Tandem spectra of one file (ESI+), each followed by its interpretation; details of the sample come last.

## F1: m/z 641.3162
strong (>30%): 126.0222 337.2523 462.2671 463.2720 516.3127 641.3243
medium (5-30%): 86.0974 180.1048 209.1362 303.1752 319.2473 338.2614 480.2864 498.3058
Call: Low-mass fragments fit 86.0974 C5H12N+. Often a marker: 86.0974 (leucine or isoleucine immonium); isomers are possible. No formula scored well. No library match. Elutes at 206 s.

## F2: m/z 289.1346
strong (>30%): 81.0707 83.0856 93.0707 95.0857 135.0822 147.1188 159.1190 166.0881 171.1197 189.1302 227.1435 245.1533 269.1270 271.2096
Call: Low-mass fragments fit 95.0857 C7H11+, 83.0856 C6H11+, 81.0707 C6H9+. No formula scored well. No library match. Elutes at 206 s.

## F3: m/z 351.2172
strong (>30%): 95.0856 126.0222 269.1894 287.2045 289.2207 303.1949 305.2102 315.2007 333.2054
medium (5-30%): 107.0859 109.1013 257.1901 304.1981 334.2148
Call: Precursor loses H2O to 333.2054. Low-mass fragments fit 109.1013 C8H13+, 107.0859 C8H11+, 95.0856 C7H11+. No formula scored well. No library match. Elutes at 210 s.

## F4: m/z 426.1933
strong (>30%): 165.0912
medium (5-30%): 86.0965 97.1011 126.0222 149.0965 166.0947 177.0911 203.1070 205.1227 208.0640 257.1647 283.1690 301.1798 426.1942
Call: C21H32NO6S+; most likely C21H31NO6S as [M+H]+. No structure assigned. Elutes at 207 s.

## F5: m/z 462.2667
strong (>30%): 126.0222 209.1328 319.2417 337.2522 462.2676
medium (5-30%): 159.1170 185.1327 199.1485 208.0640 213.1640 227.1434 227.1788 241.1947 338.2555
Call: Ion formula probably C26H40NO4S+. Elutes at 209 s.

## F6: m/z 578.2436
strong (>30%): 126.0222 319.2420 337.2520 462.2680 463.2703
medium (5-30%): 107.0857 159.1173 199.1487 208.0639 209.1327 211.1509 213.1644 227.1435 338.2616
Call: [M+H-H2O]+ of C26H45NO10S2; a weak lead is 3-Sulfocholyltaurine, CC(CCC(=O)NCCS(=O)(=O)O)C1CCC2C3C(O)CC4CC(OS(=O)(=O)O)CCC4(C)C3CC(O)C12C or something close to it. Class: Steroids and steroid derivatives. Elutes at 209 s.
Chance of each structure: 3-Sulfocholyltaurine, CC(CCC(=O)NCCS(=O)(=O)O)C1CCC2C3C(O)CC4CC(OS(=O)(=O)O)CCC4(C)C3CC(O)C12C as [M+H-H2O]+ 0.20; CC(CCC(=O)NCCS(=O)(=O)O)C1CCC2C3C(OS(=O)(=O)O)CC4CC(O)CCC4(C)C3CC(O)C12C as [M+H-H2O]+ 0.07; CC(CCC(=O)NCCS(=O)(=O)O)C1CCC2C3C(O)C=C4CC(OS(=O)(=O)O)CCC4(C)C3CCC12C as [M+H]+ 0.06; something else 0.67

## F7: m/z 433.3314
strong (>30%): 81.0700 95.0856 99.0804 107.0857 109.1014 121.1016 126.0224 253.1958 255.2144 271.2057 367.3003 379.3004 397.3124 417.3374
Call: Precursor loses 3 H2O to 379.3004. Low-mass fragments fit 109.1014 C8H13+, 95.0856 C7H11+, 81.0700 C6H9+. No formula scored well. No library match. Elutes at 208 s.

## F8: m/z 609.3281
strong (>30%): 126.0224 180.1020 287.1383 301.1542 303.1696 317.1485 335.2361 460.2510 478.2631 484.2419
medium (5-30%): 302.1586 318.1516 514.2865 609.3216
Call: C33H45N4O7+; most likely C33H44N4O7 as [M+H]+. No structure assigned. Elutes at 210 s.
Chance of each structure for C33H44N4O7 [M+H]+: CCC1=C(C)C(Cc2[nH]c(Cc3[nH]c(CC4NC(=O)C(C)=C4CCO)c(C)c3CCC(=O)O)c(CCC(=O)O)c2C)NC1=O 0.10; something else 0.90

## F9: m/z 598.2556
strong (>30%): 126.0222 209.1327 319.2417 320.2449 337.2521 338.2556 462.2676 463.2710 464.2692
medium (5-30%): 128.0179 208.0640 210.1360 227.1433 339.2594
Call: Ion formula probably C26H46NO10S2+. What was isolated is the M+2 isotope of that ion. Elutes at 204 s.

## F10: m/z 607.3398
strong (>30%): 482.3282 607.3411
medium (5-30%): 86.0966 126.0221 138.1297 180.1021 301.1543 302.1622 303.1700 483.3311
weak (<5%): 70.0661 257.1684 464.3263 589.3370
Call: Low-mass fragments fit 86.0966 C5H12N+, 70.0661 C4H8N+. Often a marker: 86.0966 (leucine or isoleucine immonium); isomers are possible. No formula scored well. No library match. Elutes at 202 s.

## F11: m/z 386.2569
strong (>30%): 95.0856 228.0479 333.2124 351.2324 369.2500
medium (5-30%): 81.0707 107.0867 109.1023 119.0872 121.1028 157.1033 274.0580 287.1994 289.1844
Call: Low-mass fragments fit 95.0856 C7H11+, 81.0707 C6H9+. No formula scored well. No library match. Elutes at 205 s.

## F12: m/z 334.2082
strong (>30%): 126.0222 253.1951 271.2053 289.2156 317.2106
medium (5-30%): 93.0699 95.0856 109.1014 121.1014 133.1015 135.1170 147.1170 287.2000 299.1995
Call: Ion formula probably C20H29O4+. What was isolated is the M+1 isotope of that ion. Elutes at 203 s.

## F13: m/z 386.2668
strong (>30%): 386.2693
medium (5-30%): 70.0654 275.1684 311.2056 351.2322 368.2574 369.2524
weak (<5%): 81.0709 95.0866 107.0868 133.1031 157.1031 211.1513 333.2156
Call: Precursor loses H2O to 368.2574. Ion formula probably C24H36NO3+. Elutes at 201 s.

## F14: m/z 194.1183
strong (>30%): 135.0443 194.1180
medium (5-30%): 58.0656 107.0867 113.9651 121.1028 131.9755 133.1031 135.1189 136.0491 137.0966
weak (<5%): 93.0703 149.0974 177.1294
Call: Precursor loses C3H9N to 135.0443. C11H16NO2+; most likely C11H15NO2 as [M+H]+. No structure assigned. Elutes at 208 s.

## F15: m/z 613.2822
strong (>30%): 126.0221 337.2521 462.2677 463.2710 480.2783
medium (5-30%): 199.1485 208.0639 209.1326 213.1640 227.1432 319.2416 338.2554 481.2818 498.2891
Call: [M+NH4]+ of C26H45NO10S2; a weak lead is 3-Sulfocholyltaurine, CC(CCC(=O)NCCS(=O)(=O)O)C1CCC2C3C(O)CC4CC(OS(=O)(=O)O)CCC4(C)C3CC(O)C12C or something close to it. Class: Steroids and steroid derivatives. Elutes at 204 s.
Chance of each structure for C26H45NO10S2 [M+NH4]+: 3-Sulfocholyltaurine, CC(CCC(=O)NCCS(=O)(=O)O)C1CCC2C3C(O)CC4CC(OS(=O)(=O)O)CCC4(C)C3CC(O)C12C 0.28; CC(CCC(=O)NCCS(=O)(=O)O)C1CCC2C3C(OS(=O)(=O)O)CC4CC(O)CCC4(C)C3CC(O)C12C 0.14; CC(CCC(=O)NCCS(=O)(=O)O)C1CCC2C3C(O)CC4CC(O)CCC4(C)C3CC(OS(=O)(=O)O)C12C (in silico) 0.03; something else 0.55

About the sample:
Sample origin: Mus musculus
Instrument: Q-Exactive
Preparation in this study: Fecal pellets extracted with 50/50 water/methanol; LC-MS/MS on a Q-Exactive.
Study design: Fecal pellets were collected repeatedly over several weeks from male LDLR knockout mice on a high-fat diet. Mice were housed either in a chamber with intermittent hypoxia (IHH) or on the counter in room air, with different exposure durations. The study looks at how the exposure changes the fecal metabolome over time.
Latitude and longitude as deposited: 32.84 N, 117.26 W
Medium: high-fat diet
Setting: In chamber
Time: collection 2
Extract: 50/50 water/methanol
Dose: 4 weeks
Material: feces
Genotype: LDLR knockout
Treatment: intermittent hypoxia (IHH)
Cage: 9
Dataset: Mouse Fecal Metabolites
Repository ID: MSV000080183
